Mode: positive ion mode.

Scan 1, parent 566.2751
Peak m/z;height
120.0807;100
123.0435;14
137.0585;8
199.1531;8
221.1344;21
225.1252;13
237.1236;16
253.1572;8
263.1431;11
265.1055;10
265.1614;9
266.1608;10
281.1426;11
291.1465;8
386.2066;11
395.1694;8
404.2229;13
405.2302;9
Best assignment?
Losses from the precursor: C6H10O5 to 404.2229. Small ions: 120.0807 C8H10N+. Often a marker: 120.0807 (phenylalanine immonium); isomers are possible. Formula: undetermined. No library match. Elutes at 363 s.

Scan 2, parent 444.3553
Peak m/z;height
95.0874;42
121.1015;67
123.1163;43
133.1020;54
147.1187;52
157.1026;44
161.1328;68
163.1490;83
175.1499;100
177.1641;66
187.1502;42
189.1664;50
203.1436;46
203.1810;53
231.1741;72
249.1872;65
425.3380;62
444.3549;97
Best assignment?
Ion formula probably C29H47O3+. What was isolated is the M+1 isotope of that ion. Estimated probability 0.76. Elutes at 388 s.

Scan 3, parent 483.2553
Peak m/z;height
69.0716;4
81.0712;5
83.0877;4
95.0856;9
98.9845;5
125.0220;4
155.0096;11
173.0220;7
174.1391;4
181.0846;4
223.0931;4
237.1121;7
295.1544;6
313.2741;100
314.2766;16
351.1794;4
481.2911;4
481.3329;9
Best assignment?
Small ions: 95.0856 C7H11+, 81.0712 C6H9+. Formula: undetermined. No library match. Elutes at 401 s.

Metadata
Organism: Ceratotherium simum simum
MS platform: maXis
Preparation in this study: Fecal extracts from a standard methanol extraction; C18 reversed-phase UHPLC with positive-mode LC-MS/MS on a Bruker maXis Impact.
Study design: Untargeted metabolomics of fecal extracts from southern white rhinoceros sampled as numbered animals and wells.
Sample metadata: material: feces; method: C18 RP-UHPLC, positive mode, Bruker maXis Impact; extract: methanol
Dataset: SD Zoo - TheWilds - Maxis
Repository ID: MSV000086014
